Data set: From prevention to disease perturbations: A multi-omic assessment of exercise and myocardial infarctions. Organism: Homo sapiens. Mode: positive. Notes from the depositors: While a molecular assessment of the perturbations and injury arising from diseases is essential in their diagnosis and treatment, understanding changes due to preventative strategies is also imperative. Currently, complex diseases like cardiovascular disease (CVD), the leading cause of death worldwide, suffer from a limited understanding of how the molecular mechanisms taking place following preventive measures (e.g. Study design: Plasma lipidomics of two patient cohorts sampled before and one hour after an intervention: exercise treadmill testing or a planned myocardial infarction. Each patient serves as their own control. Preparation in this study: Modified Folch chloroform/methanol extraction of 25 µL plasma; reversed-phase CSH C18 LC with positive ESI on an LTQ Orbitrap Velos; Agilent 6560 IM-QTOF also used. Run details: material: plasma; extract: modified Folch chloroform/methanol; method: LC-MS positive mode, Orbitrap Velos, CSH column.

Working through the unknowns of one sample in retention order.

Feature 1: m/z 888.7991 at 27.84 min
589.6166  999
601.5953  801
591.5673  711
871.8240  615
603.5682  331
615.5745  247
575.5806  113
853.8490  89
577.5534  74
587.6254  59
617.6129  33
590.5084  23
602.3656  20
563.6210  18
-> Ion formula C56H106NO6+; adduct and structure open. This scan alone may not settle the call.

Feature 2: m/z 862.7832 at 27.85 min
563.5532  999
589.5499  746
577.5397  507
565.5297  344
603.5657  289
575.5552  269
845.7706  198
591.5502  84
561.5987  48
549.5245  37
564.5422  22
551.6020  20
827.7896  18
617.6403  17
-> Ion formula C54H104NO6+; adduct and structure open. This scan alone may not settle the call.

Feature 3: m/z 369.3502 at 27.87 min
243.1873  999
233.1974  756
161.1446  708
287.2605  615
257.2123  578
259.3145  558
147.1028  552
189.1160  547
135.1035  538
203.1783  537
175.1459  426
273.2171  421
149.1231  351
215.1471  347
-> Tentative composition C27H45+. This scan alone may not settle the call. Some main peaks are unassigned, so the spectrum may be mixed.

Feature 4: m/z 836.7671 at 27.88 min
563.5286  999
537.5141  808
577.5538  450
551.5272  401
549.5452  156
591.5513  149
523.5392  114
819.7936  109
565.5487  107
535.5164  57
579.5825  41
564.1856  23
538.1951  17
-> Ion formula C52H102NO6+; adduct and structure open. Likely class: Glycerolipids. This scan alone may not settle the call. (p = 0.96).
Fragment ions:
577.5538 C38H73O3+

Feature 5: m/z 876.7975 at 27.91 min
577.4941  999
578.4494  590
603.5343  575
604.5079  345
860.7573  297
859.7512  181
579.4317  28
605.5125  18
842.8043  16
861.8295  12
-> Tentative composition C55H106NO6+.

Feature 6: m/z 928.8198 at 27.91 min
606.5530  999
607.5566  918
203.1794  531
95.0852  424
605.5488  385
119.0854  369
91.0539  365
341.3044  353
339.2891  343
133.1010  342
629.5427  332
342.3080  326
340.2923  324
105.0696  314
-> Tentative composition C59H108NO6+. Likely class: Glycerolipids. The selected precursor is its M+2 isotope peak. (p = 0.89)

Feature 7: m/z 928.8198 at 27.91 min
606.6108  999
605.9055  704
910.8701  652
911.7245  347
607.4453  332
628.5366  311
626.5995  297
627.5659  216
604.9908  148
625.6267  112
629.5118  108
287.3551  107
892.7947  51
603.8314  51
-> Tentative composition C59H108NO6+. The selected precursor is its M+2 isotope peak.

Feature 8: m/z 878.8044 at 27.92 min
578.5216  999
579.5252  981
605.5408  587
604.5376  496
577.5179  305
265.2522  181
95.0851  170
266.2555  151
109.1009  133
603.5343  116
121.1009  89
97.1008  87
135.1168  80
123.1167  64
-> Ion formula C55H106NO6+; adduct and structure open. The selected precursor is its M+2 isotope peak.

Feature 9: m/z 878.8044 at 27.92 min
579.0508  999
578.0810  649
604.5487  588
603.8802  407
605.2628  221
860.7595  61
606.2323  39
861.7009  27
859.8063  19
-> Tentative composition C55H106NO6+. The selected precursor is its M+2 isotope peak.

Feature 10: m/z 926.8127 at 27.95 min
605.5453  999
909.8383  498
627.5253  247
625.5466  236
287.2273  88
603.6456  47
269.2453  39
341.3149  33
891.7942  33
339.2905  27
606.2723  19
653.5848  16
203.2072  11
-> Ion formula C59H108NO6+; adduct and structure open.

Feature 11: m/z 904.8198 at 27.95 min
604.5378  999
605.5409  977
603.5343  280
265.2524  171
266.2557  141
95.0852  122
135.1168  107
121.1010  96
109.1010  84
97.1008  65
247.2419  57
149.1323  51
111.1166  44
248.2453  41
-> Tentative composition C57H108NO6+. The selected precursor is its M+2 isotope peak.

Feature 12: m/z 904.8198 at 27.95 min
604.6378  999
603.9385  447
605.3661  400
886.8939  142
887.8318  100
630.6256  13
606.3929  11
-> Tentative composition C57H108NO6+. The selected precursor is its M+2 isotope peak.

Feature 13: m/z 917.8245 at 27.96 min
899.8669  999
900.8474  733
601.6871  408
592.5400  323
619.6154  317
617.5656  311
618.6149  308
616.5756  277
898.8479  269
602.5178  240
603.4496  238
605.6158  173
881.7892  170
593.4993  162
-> Tentative composition C57H109N2O6+. Another ion of the same compound would help confirm this.

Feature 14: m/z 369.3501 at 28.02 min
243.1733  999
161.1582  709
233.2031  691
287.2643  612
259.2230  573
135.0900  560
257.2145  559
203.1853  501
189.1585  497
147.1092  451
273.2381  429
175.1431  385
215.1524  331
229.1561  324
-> Ion formula C27H45+; adduct and structure open. This scan alone may not settle the call. Some main peaks are unassigned, so the spectrum may be mixed.

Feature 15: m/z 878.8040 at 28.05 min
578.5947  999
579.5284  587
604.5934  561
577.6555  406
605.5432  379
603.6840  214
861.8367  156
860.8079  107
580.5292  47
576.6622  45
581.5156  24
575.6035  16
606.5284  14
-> Tentative composition C55H106NO6+. The selected precursor is its M+2 isotope peak.

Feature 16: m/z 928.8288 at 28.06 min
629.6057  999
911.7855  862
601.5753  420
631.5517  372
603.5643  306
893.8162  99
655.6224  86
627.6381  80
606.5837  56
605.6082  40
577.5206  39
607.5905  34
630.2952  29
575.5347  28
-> Tentative composition C59H110NO6+. Likely class: Glycerolipids. (p = 0.80).
Fragment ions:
655.6224 C41H83O5+
631.5517 C40H73NO4+•
629.6057 C39H81O5+
606.5837 C39H76NO3+
601.5753 C37H77O5+

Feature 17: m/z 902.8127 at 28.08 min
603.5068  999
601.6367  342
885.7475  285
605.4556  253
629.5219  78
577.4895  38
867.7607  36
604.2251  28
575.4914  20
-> Ion formula C57H108NO6+; adduct and structure open. This scan alone may not settle the call. Some main peaks are unassigned, so the spectrum may be mixed.

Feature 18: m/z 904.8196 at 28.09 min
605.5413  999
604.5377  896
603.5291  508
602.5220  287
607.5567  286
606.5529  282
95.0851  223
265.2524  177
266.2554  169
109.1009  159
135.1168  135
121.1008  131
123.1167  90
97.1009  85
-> Tentative composition C57H108NO6+. The selected precursor is its M+2 isotope peak.

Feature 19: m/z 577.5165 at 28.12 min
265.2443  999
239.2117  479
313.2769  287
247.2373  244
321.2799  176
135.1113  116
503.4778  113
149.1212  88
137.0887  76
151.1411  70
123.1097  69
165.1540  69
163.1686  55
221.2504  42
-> Ion formula C37H69O4+; adduct and structure open. This scan alone may not settle the call.

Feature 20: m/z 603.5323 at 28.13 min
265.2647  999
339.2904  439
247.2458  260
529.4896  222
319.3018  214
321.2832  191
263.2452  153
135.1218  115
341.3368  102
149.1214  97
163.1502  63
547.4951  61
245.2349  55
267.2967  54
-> Ion formula C39H71O4+; adduct and structure open. Some main peaks are unassigned, so the spectrum may be mixed.

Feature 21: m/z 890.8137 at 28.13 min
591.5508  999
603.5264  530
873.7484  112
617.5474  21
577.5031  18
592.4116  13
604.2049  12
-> Ion formula C56H108NO6+; adduct and structure open.

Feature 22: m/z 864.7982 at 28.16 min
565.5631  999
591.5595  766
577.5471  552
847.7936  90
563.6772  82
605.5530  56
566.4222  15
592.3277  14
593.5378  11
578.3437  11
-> Ion formula C54H106NO6+; adduct and structure open. This scan alone may not settle the call.

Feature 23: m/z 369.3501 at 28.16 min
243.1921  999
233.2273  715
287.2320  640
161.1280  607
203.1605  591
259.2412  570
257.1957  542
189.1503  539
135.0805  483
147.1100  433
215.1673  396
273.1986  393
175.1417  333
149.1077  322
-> Tentative composition C27H45+. This scan alone may not settle the call. Some main peaks are unassigned, so the spectrum may be mixed.

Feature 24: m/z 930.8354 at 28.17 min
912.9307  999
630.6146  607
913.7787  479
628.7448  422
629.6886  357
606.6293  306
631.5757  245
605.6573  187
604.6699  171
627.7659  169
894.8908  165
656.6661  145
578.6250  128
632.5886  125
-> Ion formula C59H110NO6+; adduct and structure open. The selected precursor is its M+2 isotope peak.

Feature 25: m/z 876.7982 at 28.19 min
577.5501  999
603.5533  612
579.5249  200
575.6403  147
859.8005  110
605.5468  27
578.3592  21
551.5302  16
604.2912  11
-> Ion formula C55H106NO6+; adduct and structure open. This scan alone may not settle the call.

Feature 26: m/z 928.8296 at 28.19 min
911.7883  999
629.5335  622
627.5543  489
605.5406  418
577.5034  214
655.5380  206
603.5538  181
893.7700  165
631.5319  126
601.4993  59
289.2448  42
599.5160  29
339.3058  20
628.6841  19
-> Ion formula C59H110NO6+; adduct and structure open.

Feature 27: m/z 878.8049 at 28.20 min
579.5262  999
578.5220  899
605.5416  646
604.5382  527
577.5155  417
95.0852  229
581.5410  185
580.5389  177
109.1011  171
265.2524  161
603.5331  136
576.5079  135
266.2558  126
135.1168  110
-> Ion formula C55H106NO6+; adduct and structure open. The selected precursor is its M+2 isotope peak.

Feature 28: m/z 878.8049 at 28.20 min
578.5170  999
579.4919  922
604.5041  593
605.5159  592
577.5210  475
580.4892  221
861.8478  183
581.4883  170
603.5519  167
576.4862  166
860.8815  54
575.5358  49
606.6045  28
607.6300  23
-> Tentative composition C55H106NO6+. The selected precursor is its M+2 isotope peak.

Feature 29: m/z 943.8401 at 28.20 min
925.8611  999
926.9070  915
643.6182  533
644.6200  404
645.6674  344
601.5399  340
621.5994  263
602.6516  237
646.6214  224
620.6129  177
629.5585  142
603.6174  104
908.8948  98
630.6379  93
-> Tentative composition C59H111N2O6+. Another ion of the same compound would help confirm this.
